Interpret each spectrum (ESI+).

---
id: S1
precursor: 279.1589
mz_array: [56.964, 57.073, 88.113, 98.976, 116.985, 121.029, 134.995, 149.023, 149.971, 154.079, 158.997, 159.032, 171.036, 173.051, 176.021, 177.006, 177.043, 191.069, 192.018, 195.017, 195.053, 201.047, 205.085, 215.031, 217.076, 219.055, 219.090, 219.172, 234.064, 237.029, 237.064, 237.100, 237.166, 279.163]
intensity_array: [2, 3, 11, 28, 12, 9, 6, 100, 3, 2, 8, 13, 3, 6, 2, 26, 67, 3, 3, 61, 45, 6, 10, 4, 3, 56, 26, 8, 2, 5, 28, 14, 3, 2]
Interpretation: C16H23O4+; most likely C16H22O4 as [M+H]+. No structure assigned. Much of the strong signal is not assigned to this ion. tR 8.2 min.

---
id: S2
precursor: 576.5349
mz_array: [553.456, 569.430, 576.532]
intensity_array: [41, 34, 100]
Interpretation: Best ion formula, uncertain: C37H70NO3+. This scan alone may not settle the call. tR 8.2 min.

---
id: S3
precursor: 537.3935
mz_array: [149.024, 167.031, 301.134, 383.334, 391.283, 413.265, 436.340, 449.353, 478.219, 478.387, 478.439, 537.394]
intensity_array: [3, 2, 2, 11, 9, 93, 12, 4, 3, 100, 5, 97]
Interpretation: Best ion formula, uncertain: C35H53O4+. This scan alone may not settle the call. tR 8.1 min.

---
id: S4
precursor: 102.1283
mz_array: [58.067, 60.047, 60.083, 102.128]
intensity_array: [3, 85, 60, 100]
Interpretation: Best ion formula, uncertain: C6H16N+. Much of the strong signal is not assigned to this ion. tR 8.2 min.

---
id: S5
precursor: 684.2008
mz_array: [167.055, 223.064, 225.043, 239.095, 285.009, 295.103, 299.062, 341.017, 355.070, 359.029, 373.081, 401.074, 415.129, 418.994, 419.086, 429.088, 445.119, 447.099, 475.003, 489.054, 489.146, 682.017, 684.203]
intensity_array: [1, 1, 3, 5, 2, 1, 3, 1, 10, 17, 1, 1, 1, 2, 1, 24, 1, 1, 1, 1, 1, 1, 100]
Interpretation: Reads as siloxane background ion. Estimated probability 0.95. tR 8.1 min.

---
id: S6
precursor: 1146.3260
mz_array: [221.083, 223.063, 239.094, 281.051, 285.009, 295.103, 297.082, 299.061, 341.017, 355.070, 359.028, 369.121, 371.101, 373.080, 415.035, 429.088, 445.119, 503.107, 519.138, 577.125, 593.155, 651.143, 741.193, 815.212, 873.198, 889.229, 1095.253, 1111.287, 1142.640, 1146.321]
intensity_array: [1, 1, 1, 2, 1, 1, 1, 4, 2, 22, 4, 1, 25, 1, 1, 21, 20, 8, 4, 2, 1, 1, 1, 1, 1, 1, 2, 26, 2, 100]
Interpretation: Reads as siloxane background ion. Estimated probability 0.95. tR 8.0 min.

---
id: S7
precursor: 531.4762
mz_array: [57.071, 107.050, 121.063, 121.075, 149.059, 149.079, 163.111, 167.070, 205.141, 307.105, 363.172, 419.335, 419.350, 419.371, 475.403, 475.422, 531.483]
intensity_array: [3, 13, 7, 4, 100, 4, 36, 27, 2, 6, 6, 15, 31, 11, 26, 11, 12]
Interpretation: Likely Irganox 1076, CCCCCCCCCCCCCCCCCCOC(=O)CCc1cc(C(C)(C)C)c(O)c(C(C)(C)C)c1 or a close isomer (C35H62O3, [M+H]+). Class: Fatty Acyls. Estimated probability 0.76. tR 8.2 min.
Fragment ions: 531.483: C35H63O3+ (precursor) | 419.350: C27H47O3+ | 167.070: C9H11O3+ | 163.111: C11H15O+ | 149.059: C9H9O2+ | 107.050: C7H7O+
Possible structures for C35H62O3 [M+H]+ (probability): Irganox 1076, CCCCCCCCCCCCCCCCCCOC(=O)CCc1cc(C(C)(C)C)c(O)c(C(C)(C)C)c1: 0.47 | octadecyl 3-(2,3-ditert-butyl-4-hydroxyphenyl)propanoate, CCCCCCCCCCCCCCCCCCOC(=O)CCc1ccc(O)c(C(C)(C)C)c1C(C)(C)C: 0.08 | octadecyl 3-(2,6-ditert-butyl-4-hydroxyphenyl)propanoate, CCCCCCCCCCCCCCCCCCOC(=O)CCc1c(C(C)(C)C)cc(O)cc1C(C)(C)C: 0.07 | not listed: 0.38

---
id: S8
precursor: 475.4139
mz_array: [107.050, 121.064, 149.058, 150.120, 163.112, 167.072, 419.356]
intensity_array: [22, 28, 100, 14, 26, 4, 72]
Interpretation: Small ions: 163.112 C11H15O+, 107.050 C7H7O+. tR 8.2 min.

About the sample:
This injection: run type: pooled QC
Data set: Metabolomics Workbench ST000668 - GNPS - Diet manipulation on the lipidome
